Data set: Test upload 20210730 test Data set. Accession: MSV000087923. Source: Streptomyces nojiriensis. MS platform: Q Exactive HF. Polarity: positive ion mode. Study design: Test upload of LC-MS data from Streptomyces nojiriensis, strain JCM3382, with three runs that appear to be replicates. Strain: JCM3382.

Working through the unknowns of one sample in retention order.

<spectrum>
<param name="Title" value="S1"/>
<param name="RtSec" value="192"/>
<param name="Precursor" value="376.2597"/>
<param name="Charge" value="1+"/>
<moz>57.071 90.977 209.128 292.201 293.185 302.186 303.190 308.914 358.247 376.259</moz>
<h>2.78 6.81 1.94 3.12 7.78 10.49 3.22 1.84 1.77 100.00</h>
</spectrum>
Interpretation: Ion formula probably C21H34N3O3+. This spectrum alone may not be enough to confirm it.

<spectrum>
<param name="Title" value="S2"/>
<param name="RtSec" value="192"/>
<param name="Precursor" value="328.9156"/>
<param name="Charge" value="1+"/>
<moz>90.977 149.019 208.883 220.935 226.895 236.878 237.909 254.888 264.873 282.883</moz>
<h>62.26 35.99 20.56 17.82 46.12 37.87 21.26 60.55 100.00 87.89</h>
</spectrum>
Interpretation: Likely inorganic or metal-containing ion.

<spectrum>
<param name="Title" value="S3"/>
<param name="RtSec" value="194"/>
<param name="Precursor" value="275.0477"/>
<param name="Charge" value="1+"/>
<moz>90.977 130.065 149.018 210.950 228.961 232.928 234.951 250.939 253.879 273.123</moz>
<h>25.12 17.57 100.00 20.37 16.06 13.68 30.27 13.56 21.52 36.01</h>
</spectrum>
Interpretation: Likely inorganic or metal-containing ion.

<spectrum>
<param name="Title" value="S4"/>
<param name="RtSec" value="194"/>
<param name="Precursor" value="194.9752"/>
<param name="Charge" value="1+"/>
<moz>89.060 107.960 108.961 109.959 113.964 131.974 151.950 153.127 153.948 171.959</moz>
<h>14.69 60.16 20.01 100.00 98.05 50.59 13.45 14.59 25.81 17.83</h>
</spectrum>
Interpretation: Likely inorganic or metal-containing ion.

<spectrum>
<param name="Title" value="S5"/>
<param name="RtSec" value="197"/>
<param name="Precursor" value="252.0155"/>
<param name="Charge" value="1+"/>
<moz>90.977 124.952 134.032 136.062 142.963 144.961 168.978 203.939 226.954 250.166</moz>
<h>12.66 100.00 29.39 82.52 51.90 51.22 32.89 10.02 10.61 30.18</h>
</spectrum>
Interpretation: Not annotated.

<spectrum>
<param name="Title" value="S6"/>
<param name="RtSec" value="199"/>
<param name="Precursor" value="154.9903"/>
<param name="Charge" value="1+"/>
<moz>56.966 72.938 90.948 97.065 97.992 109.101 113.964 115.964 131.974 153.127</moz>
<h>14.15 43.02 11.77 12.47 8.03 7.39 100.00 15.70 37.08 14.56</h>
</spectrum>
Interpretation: Likely inorganic or metal-containing ion.

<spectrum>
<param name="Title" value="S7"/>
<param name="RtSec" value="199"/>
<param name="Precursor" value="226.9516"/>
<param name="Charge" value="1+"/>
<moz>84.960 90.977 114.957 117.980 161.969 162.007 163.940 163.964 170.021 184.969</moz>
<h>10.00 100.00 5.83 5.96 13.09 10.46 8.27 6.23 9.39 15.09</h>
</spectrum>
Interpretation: Likely inorganic or metal-containing ion.

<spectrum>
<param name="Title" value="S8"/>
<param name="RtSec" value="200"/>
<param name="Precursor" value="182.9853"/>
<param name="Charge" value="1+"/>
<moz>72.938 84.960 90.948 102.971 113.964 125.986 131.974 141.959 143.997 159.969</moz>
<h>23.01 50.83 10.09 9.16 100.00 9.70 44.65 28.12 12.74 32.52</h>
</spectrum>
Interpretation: Likely inorganic or metal-containing ion.

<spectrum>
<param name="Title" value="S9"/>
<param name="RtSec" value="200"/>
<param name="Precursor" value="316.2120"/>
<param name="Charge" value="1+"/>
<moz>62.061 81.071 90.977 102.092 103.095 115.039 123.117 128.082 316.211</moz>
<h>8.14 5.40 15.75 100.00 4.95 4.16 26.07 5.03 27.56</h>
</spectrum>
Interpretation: Ion C16H30NO5+, likely [M+H]+ of C16H29NO5; structure open.
Structure candidates for C16H29NO5 [M+H]+, most likely first: 11% COC(=O)CCC(=O)OCCN1C(C)(C)CC(O)CC1(C)C; 3% CC1(C)CC(OC(=O)CCCC(=O)O)CC(C)(C)N1CCO (in silico); 3% COC(=O)CCC(=O)OC1CC(C)(C)N(CCO)C(C)(C)C1 (in silico); 83% not listed
Assigned peaks: 62.061 = C2H8NO+; 81.071 = C6H9+; 102.092 = C5H12NO+; 115.039 = C5H7O3+; 123.117 = C9H15+; 316.211 = C16H30NO5+ (precursor)

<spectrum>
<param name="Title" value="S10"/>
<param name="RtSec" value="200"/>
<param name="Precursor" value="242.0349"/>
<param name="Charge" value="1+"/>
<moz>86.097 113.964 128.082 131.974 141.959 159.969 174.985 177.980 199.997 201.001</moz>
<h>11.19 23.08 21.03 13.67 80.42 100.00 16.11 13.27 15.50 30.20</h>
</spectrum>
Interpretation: Likely inorganic or metal-containing ion.

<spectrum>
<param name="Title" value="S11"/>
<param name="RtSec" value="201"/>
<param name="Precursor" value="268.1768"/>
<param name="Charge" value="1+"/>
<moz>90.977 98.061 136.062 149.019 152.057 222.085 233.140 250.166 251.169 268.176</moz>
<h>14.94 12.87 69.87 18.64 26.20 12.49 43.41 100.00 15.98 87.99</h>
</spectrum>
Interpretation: Neutral losses: H2O to 250.166, H2O + NH3 to 233.140. Ranked ion formulas (unconfirmed): C12H22N5O2+ (51% of fragment height). The first would be C12H21N5O2 as [M+H]+. Under C12H22N5O2+: main product ions: 250.166 C12H20N5O+, 233.140 C12H17N4O+, 152.057 C5H6N5O+, 136.062 C5H6N5+, 98.061 C5H8NO+.

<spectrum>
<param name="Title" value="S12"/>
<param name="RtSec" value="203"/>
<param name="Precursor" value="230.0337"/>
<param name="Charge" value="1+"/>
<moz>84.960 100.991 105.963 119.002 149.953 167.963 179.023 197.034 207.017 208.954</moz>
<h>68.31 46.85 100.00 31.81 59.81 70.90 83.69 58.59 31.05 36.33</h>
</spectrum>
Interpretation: Neutral losses: C5H7NO3 to 100.991.

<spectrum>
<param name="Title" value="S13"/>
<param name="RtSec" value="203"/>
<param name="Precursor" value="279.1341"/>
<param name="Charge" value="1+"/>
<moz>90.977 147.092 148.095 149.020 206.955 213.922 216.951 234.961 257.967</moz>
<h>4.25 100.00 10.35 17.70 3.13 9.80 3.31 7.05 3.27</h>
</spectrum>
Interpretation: Neutral losses: C5H8O4 to 147.092. Fragments with one fitting formula: 147.092 C9H11N2+. Ranked ion formulas (unconfirmed): C14H19N2O4+ (25% of fragment height).

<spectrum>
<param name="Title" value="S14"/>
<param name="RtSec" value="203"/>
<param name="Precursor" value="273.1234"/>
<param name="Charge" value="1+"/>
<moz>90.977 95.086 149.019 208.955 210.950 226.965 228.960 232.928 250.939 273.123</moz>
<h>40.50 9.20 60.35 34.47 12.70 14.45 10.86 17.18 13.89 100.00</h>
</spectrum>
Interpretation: Ion formula probably C15H17N2O3+. This spectrum alone may not be enough to confirm it. Some main peaks are unassigned, so the spectrum may be mixed.

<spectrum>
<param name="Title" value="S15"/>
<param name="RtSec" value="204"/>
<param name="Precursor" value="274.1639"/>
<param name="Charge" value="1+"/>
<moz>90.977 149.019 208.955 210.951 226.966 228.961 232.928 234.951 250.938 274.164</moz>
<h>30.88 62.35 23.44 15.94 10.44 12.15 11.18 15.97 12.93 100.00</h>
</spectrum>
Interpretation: The ion is C12H21N5NaO+. Another ion of the same compound would help confirm this.

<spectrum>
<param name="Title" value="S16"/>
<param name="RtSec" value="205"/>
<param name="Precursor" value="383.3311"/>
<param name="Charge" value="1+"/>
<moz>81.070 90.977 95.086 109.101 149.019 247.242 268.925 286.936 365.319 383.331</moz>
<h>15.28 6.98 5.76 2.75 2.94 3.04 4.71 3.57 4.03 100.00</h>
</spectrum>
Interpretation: Ion C27H43O+, likely [M+H]+ of C27H42O; structure open.

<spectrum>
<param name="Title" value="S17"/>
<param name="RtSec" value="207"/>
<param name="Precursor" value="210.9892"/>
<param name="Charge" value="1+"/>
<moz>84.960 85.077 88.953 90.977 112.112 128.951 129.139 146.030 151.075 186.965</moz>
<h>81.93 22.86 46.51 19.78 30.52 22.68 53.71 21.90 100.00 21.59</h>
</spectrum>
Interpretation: No confident match or formula.

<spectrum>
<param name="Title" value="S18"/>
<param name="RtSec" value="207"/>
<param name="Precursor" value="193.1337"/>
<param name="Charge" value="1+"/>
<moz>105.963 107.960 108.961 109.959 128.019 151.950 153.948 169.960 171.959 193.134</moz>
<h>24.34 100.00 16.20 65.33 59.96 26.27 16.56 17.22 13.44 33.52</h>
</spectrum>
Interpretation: Unknown.

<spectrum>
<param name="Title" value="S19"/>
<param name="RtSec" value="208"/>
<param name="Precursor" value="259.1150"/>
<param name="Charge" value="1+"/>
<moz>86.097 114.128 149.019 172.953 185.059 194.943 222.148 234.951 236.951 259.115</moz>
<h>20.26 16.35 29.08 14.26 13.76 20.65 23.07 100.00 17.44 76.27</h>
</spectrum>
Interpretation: Not annotated.

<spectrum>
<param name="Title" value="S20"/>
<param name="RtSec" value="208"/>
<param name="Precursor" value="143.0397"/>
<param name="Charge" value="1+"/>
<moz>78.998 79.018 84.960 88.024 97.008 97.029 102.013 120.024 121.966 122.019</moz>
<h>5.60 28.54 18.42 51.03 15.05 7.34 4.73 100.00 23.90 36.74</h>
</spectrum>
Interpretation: Unassigned.

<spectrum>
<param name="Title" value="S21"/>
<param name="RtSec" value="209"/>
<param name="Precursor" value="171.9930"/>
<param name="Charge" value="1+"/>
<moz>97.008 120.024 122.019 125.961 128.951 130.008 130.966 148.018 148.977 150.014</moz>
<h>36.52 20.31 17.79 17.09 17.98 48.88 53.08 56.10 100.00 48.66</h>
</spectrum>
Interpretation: Reads as iron adduct ion (FeC4H8N2O2+).

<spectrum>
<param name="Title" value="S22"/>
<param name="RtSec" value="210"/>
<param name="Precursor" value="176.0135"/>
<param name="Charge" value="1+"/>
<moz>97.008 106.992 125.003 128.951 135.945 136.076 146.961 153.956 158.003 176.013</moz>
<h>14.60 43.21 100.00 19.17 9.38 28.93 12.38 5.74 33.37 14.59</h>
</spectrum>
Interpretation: Neutral losses: H2O to 158.003.

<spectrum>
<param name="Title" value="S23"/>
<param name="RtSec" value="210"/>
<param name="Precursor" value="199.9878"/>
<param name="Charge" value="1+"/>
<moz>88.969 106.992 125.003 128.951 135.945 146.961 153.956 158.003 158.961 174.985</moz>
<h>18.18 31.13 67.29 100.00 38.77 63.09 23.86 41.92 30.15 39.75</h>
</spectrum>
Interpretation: Reads as iron adduct ion (FeC5H8N2O3+).

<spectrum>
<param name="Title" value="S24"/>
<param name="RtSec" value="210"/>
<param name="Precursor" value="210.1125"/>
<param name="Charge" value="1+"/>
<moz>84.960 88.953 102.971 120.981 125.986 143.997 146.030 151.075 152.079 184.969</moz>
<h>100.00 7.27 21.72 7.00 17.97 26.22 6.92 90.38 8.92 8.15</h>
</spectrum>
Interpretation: Ion formula probably C11H16NO3+. Some main peaks are unassigned, so the spectrum may be mixed.

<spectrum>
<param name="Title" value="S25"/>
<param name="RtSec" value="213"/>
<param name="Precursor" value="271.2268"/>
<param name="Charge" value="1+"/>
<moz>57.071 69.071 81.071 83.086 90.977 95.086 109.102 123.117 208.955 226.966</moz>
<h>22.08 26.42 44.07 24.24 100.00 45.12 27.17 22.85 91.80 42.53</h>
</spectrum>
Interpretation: Ion formula probably C16H31O3+. Some main peaks are unassigned, so the spectrum may be mixed.

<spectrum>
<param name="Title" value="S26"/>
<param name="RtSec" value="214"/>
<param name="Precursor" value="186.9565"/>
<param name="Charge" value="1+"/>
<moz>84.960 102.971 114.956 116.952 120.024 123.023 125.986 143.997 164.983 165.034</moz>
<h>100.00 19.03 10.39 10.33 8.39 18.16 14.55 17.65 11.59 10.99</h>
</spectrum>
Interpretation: Likely inorganic or metal-containing ion.

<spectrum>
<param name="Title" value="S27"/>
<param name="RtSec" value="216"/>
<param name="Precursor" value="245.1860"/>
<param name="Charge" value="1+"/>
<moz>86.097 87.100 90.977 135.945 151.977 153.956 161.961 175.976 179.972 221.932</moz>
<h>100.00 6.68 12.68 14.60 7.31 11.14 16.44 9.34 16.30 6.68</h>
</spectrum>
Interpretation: Tentatively Leucylleucine, CC(C)CC(N)C(=O)NC(CC(C)C)C(=O)O or a related isomer (C12H24N2O3, [M+H]+).
Assigned peaks: 86.097 = C5H12N+

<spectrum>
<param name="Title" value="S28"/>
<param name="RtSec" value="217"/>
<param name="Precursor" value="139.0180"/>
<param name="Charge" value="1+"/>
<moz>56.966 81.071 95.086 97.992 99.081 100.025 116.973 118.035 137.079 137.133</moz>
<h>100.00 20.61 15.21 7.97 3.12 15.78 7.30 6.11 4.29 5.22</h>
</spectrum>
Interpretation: Unknown.

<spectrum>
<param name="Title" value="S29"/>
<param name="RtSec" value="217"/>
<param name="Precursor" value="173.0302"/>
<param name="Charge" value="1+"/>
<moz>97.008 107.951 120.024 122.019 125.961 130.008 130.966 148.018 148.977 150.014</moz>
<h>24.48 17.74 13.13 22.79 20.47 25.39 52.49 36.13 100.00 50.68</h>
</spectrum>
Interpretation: Unassigned.

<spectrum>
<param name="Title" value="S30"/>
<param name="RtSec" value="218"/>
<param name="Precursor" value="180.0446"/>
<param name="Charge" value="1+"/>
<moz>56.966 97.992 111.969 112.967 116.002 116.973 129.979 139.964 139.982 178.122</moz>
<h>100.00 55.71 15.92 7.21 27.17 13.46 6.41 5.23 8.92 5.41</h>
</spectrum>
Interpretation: Reads as calcium adduct ion (CaC6H10N3O+).

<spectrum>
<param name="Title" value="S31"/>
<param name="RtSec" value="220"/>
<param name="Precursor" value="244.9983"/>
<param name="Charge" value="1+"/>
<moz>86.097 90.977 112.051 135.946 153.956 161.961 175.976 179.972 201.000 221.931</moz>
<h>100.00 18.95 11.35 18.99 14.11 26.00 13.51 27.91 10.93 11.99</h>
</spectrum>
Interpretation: Likely inorganic or metal-containing ion.

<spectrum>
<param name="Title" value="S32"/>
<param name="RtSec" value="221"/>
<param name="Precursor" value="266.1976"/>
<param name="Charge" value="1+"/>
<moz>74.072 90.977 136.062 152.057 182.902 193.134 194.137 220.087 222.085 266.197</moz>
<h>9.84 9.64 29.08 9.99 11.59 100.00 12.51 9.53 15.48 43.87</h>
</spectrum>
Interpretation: Fragments with one fitting formula: 136.062 C5H6N5+. Often a marker: 136.062 (protonated adenine); isomers are possible. Ranked ion formulas (unconfirmed): C13H24N5O+ (37% of fragment height).

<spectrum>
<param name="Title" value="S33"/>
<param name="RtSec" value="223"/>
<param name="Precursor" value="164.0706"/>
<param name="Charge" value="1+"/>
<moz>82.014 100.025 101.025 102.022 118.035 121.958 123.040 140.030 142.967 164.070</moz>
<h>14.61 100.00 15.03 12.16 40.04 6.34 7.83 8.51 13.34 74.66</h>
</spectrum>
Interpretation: Ion formula probably C9H10NO2+. This spectrum alone may not be enough to confirm it. Some main peaks are unassigned, so the spectrum may be mixed.

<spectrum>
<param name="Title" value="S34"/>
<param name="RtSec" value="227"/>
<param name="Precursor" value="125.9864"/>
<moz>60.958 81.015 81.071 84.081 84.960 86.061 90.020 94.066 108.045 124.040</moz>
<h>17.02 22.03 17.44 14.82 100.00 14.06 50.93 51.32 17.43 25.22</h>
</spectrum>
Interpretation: Not annotated.
